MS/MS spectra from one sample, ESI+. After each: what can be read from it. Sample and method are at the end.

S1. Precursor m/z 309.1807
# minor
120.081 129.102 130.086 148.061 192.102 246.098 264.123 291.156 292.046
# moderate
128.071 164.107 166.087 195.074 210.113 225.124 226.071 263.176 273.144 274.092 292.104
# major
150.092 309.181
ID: Ion C16H25N2O4+, likely [M+H]+ of C16H24N2O4; structure open. Estimated probability 0.75. Eluted at 1.2 min.
Annotated peaks: 309.181 = precursor; 264.123 = C14H18NO4+ loss of C2H7N; 263.176 = C15H23N2O2+ loss of CH2O2; 225.124 = C11H17N2O3+ loss of C5H8O; 210.113 = C11H16NO3+ loss of C5H9NO; 192.102 = C11H14NO2+; 166.087 = C9H12NO2+; 164.107 = C10H14NO+; 150.092 = C9H12NO+; 148.061 = C5H10NO4+; 130.086 = C6H12NO2+; 129.102 = C6H13N2O+; 128.071 = C6H10NO2+

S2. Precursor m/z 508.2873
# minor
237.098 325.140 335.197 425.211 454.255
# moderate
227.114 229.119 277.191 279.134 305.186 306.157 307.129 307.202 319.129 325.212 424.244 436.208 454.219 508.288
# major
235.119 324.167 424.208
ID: Ion C23H38N7O6+, likely [M+H]+ of C23H37N7O6; structure open. Estimated probability 0.70. Eluted at 1.4 min.
Annotated peaks: 508.288 = precursor; 454.255 = C20H34N6O6+•; 436.208 = C19H28N6O6+•; 424.244 = C21H34N3O6+ loss of C2H4N4; 424.208 = C21H26N7O3+ loss of C2H12O3; 335.197 = C18H27N2O4+; 325.212 = C17H29N2O4+; 325.140 = C15H21N2O6+; 324.167 = C14H22N5O4+; 319.129 = C16H19N2O5+; 307.202 = C17H27N2O3+; 307.129 = C15H19N2O5+; 306.157 = C14H20N5O3+; 305.186 = C17H25N2O3+; 279.134 = C14H19N2O4+; 277.191 = C16H25N2O2+; 237.098 = C10H13N4O3+; 235.119 = C11H15N4O2+; 229.119 = C10H17N2O4+; 227.114 = C9H15N4O3+
Candidates for C23H37N7O6 [M+H]+, with the chance of each: CC(C)CC(NC(=O)C(C)N)C(=O)N1CCCC1C(=O)NC(Cc1c[nH]cn1)C(=O)NC(C)C(=O)O: 0.27; something else: 0.73

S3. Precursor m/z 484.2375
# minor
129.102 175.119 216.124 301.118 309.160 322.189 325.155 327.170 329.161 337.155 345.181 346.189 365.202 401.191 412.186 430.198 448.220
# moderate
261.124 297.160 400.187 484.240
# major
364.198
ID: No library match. No confident formula. Eluted at 1.3 min.

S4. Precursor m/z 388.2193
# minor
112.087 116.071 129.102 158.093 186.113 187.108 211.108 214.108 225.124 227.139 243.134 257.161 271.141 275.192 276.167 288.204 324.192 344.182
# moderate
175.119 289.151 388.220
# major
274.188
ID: Best ion formula, uncertain: C16H30N5O6+. Estimated probability 0.64. Eluted at 1.4 min.
Annotated peaks: 388.220 = precursor; 289.151 = C11H21N4O5+ loss of C5H9NO; 276.167 = C10H22N5O4+; 274.188 = C11H24N5O3+; 257.161 = C11H21N4O3+; 211.108 = C10H15N2O3+; 187.108 = C8H15N2O3+; 175.119 = C6H15N4O2+; 158.093 = C6H12N3O2+

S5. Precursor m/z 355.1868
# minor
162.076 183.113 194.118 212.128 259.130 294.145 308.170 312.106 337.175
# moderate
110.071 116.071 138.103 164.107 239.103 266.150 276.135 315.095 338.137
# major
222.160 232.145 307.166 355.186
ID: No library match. No confident formula. Small ions: 164.107 C10H14NO+, 162.076 C6H12NO4+, 138.103 C7H12N3+, 116.071 C5H10NO2+, 110.071 C5H8N3+. Possible markers: 110.071 (histidine immonium). Eluted at 1.4 min.

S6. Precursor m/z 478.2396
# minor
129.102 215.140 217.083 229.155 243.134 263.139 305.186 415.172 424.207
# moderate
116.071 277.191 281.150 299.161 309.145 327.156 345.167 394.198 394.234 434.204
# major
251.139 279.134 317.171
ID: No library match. No confident formula. Losses from the precursor: 3 H2O to 424.207. Small ions: 129.102 C6H13N2O+, 116.071 C5H10NO2+. Eluted at 1.4 min.

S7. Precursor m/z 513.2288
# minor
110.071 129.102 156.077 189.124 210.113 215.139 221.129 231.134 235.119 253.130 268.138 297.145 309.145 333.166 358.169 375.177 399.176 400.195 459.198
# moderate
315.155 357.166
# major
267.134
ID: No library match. No confident formula. Small ions: 156.077 C6H10N3O2+, 129.102 C6H13N2O+. Eluted at 1.4 min.

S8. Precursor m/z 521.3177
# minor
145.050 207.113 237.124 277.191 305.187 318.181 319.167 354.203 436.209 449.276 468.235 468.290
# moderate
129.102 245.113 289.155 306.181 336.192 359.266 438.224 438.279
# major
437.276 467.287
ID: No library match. No confident formula. Losses from the precursor: 3 H2O to 467.287, C6H10O5 to 359.266. Small ions: 129.102 C6H13N2O+. Eluted at 1.4 min.

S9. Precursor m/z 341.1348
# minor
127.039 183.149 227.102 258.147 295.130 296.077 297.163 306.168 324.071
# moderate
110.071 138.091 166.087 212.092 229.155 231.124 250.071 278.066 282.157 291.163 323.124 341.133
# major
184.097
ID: Ion C15H21N2O7+, likely [M+H]+ of C15H20N2O7; structure open. Estimated probability 0.79. Eluted at 1.4 min.
Annotated peaks: 341.133 = precursor; 323.124 = C15H19N2O6+ loss of H2O; 296.077 = C13H14NO7+ loss of C2H7N; 295.130 = C14H19N2O5+ loss of CH2O2; 278.066 = C13H12NO6+ loss of C2H9NO; 250.071 = C12H12NO5+ loss of C3H9NO2; 227.102 = C10H15N2O4+; 212.092 = C10H14NO4+; 184.097 = C9H14NO3+; 166.087 = C9H12NO2+; 138.091 = C8H12NO+; 127.039 = C6H7O3+
Candidates for C15H20N2O7 [M+H]+, with the chance of each: CCOC(=O)NC(=O)COC(=O)CN1C(=O)C2CCCCC2C1=O: 0.38; something else: 0.62

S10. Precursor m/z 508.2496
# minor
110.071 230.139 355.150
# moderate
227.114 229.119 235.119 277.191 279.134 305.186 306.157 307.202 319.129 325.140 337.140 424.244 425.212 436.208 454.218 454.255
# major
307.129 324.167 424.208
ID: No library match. No confident formula. Losses from the precursor: 3 H2O to 454.218. Small ions: 110.071 C5H8N3+. Eluted at 1.4 min.

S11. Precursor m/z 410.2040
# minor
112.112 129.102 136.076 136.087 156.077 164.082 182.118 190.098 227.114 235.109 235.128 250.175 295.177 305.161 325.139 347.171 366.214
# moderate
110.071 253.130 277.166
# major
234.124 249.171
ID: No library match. Candidate ion formulas, none certain: C18H28N5O6+, score 0.26. Losses from the precursor: CO2 to 366.214. Small ions: 156.077 C6H10N3O2+, 136.087 C7H10N3+, 112.112 C7H14N+, 110.071 C5H8N3+. Possible markers: 110.071 (histidine immonium). Eluted at 1.2 min.

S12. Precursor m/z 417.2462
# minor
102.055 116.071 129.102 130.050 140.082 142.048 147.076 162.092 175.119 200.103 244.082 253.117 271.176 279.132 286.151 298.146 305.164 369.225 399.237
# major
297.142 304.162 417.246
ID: Best ion formula, uncertain: C17H33N6O6+. A better scan would help confirm this. Estimated probability 0.75. Eluted at 1.4 min.
Annotated peaks: 417.246 = precursor; 399.237 = C17H31N6O5+ loss of H2O; 369.225 = C16H29N6O4+ loss of CH4O2; 304.162 = C11H22N5O5+; 297.142 = C12H19N5O4+•; 286.151 = C11H20N5O4+; 271.176 = C12H23N4O3+; 244.082 = C10H14NO6+; 200.103 = C8H14N3O3+; 175.119 = C6H15N4O2+; 162.092 = C10H12NO+; 147.076 = C5H11N2O3+; 140.082 = C6H10N3O+; 130.050 = C5H8NO3+; 129.102 = C6H13N2O+; 116.071 = C5H10NO2+; 102.055 = C4H8NO2+

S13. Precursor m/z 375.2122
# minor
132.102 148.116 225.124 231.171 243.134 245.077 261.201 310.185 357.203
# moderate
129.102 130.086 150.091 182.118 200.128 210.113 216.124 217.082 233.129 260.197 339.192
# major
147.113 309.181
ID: Best ion formula, uncertain: C17H31N2O7+. Estimated probability 0.88. Eluted at 1.3 min.
Annotated peaks: 357.203 = C17H29N2O6+ loss of H2O; 339.192 = C17H27N2O5+ loss of 2 H2O; 309.181 = C16H25N2O4+ loss of CH6O3; 245.077 = C9H13N2O6+; 243.134 = C11H19N2O4+; 231.171 = C11H23N2O3+; 225.124 = C11H17N2O3+; 217.082 = C8H13N2O5+; 216.124 = C10H18NO4+; 210.113 = C11H16NO3+; 200.128 = C10H18NO3+; 182.118 = C10H16NO2+; 150.091 = C9H12NO+; 147.113 = C6H15N2O2+; 132.102 = C6H14NO2+; 130.086 = C6H12NO2+; 129.102 = C6H13N2O+

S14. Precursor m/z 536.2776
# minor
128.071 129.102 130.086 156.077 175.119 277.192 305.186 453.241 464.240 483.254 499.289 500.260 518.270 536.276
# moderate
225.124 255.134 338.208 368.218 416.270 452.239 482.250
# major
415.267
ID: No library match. No confident formula. Small ions: 156.077 C6H10N3O2+, 130.086 C6H12NO2+, 129.102 C6H13N2O+, 128.071 C6H10NO2+. Eluted at 1.2 min.

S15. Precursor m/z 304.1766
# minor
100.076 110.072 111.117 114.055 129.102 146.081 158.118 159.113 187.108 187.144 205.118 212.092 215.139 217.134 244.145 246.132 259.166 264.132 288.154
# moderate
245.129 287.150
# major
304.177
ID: [M+H]+ of C15H21N5O2; a weak lead is N=C(N)NCCCC1NC(=O)C(Cc2ccccc2)NC1=O or something close to it. Class: Carboxylic acids and derivatives. Estimated probability 0.64. Eluted at 1.2 min.
Annotated peaks: 304.177 = precursor; 287.150 = C15H19N4O2+ loss of NH3; 245.129 = C14H17N2O2+ loss of CH5N3; 244.145 = C14H18N3O+ loss of CH4N2O; 217.134 = C13H17N2O+ loss of C2H5N3O; 187.144 = C9H19N2O2+; 159.113 = C7H15N2O2+; 158.118 = C8H16NO2+; 114.055 = C5H8NO2+; 100.076 = C5H10NO+
Candidates for C15H21N5O2 [M+H]+, with the chance of each: N=C(N)NCCCC1NC(=O)C(Cc2ccccc2)NC1=O: 0.64; something else: 0.36

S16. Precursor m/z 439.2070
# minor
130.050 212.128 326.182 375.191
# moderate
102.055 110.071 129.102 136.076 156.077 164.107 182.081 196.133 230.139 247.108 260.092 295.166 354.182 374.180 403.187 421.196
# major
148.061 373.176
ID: Best ion formula, uncertain: C21H31N2O8+. Another ion of the same compound would help confirm this. Estimated probability 0.83. Eluted at 1.2 min.
Annotated peaks: 421.196 = C21H29N2O7+ loss of H2O; 403.187 = C21H27N2O6+ loss of 2 H2O; 375.191 = C20H27N2O5+ loss of CH2O2 + H2O; 373.176 = C20H25N2O5+ loss of CH6O3; 295.166 = C15H23N2O4+; 260.092 = C14H14NO4+; 247.108 = C13H15N2O3+; 230.139 = C11H20NO4+; 212.128 = C11H18NO3+; 196.133 = C11H18NO2+; 182.081 = C9H12NO3+; 164.107 = C10H14NO+; 148.061 = C5H10NO4+; 136.076 = C8H10NO+; 130.050 = C5H8NO3+; 129.102 = C6H13N2O+; 102.055 = C4H8NO2+

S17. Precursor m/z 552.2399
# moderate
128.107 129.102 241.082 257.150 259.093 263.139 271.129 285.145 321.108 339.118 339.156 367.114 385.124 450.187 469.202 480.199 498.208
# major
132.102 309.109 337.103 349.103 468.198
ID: Ion C22H38N3O13+, likely [M+H]+ of C22H37N3O13; structure open. A better scan would help confirm this. Estimated probability 0.80. Eluted at 1.3 min.
Annotated peaks: 498.208 = C22H32N3O10+ loss of 3 H2O; 480.199 = C22H30N3O9+ loss of H8O4; 468.198 = C21H30N3O9+ loss of CH8O4; 450.187 = C21H28N3O8+; 339.156 = C16H23N2O6+; 285.145 = C13H21N2O5+; 271.129 = C12H19N2O5+; 263.139 = C14H19N2O3+; 259.093 = C10H15N2O6+; 257.150 = C12H21N2O4+; 241.082 = C10H13N2O5+; 132.102 = C6H14NO2+; 129.102 = C6H13N2O+; 128.107 = C7H14NO+

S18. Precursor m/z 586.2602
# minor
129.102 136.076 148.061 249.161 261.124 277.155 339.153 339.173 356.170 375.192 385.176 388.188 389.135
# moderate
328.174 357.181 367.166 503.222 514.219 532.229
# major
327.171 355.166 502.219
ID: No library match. No confident formula. Losses from the precursor: 3 H2O to 532.229. Small ions: 148.061 C5H10NO4+, 136.076 C8H10NO+, 129.102 C6H13N2O+. Eluted at 1.2 min.

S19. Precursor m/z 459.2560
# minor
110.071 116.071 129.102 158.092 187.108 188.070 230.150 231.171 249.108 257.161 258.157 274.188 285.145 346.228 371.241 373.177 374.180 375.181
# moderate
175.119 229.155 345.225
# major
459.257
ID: Best ion formula, uncertain: C19H35N6O7+. Estimated probability 0.57. Eluted at 1.1 min.
Annotated peaks: 459.257 = precursor; 374.180 = C15H26N4O7+•; 371.241 = C16H31N6O4+ loss of C3H4O3; 345.225 = C14H29N6O4+; 285.145 = C13H21N2O5+; 274.188 = C11H24N5O3+; 258.157 = C10H20N5O3+; 257.161 = C11H21N4O3+; 249.108 = C9H17N2O6+; 231.171 = C11H23N2O3+; 230.150 = C10H20N3O3+; 229.155 = C11H21N2O3+; 188.070 = C11H10NO2+; 187.108 = C8H15N2O3+; 175.119 = C6H15N4O2+; 158.092 = C6H12N3O2+; 129.102 = C6H13N2O+; 116.071 = C5H10NO2+; 110.071 = C5H8N3+

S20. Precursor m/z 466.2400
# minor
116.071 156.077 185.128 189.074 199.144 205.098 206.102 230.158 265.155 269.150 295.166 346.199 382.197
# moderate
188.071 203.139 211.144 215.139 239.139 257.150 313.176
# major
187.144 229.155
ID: Best ion formula, uncertain: C19H36N3O10+. Estimated probability 0.64. Eluted at 1.1 min.
Annotated peaks: 382.197 = C18H28N3O6+ loss of CH8O4; 346.199 = C15H28N3O6+; 313.176 = C15H25N2O5+; 269.150 = C13H21N2O4+; 257.150 = C12H21N2O4+; 239.139 = C12H19N2O3+; 229.155 = C11H21N2O3+; 215.139 = C10H19N2O3+; 211.144 = C11H19N2O2+; 206.102 = C8H16NO5+; 205.098 = C11H13N2O2+; 203.139 = C9H19N2O3+; 199.144 = C10H19N2O2+; 188.071 = C11H10NO2+; 187.144 = C9H19N2O2+; 185.128 = C9H17N2O2+; 156.077 = C6H10N3O2+; 116.071 = C5H10NO2+

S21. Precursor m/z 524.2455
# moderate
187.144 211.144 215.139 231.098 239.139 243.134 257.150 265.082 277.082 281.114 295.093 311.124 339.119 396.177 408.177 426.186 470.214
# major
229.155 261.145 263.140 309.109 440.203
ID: Ion C21H38N3O12+, likely [M+H]+ of C21H37N3O12; structure open. A better scan would help confirm this. Estimated probability 0.75. Eluted at 1.3 min.
Annotated peaks: 470.214 = C21H32N3O9+ loss of 3 H2O; 440.203 = C20H30N3O8+ loss of CH8O4; 426.186 = C19H28N3O8+ loss of C2H10O4; 408.177 = C19H26N3O7+; 396.177 = C18H26N3O7+; 281.114 = C13H17N2O5+; 277.082 = C13H13N2O5+; 265.082 = C12H13N2O5+; 263.140 = C14H19N2O3+; 261.145 = C11H21N2O5+; 257.150 = C12H21N2O4+; 243.134 = C11H19N2O4+; 239.139 = C12H19N2O3+; 231.098 = C9H15N2O5+; 229.155 = C11H21N2O3+; 215.139 = C10H19N2O3+; 211.144 = C11H19N2O2+; 187.144 = C9H19N2O2+

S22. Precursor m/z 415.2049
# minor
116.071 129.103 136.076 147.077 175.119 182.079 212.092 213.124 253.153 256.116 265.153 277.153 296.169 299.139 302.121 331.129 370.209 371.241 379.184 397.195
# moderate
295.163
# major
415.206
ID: Ion C17H32N2NaO8+, likely [M+Na]+ of C17H32N2O8; structure open. A better scan would help confirm this. Estimated probability 0.74. Eluted at 1.3 min.
Annotated peaks: 415.206 = precursor; 397.195 = C17H30N2NaO7+ loss of H2O; 302.121 = C11H21NNaO7+; 295.163 = C13H24N2NaO4+; 277.153 = C13H22N2NaO3+; 265.153 = C12H22N2NaO3+; 256.116 = C10H19NNaO5+; 253.153 = C11H22N2NaO3+; 213.124 = C10H17N2O3+; 212.092 = C10H14NO4+; 182.079 = C7H13NNaO3+; 147.077 = C5H11N2O3+; 136.076 = C8H10NO+; 129.103 = C6H13N2O+; 116.071 = C5H10NO2+

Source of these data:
Sample origin: Viridibacillus sp. OK051
Mass spectrometer: Q Exactive
Sample metadata: material: culture supernatant; medium: R2A; extract: methanol-water (1:1); strain: Viridibacillus sp. OK051; method: C18 reverse phase, positive mode, Q Exactive
Title: Populus trees 153 microbial isolates
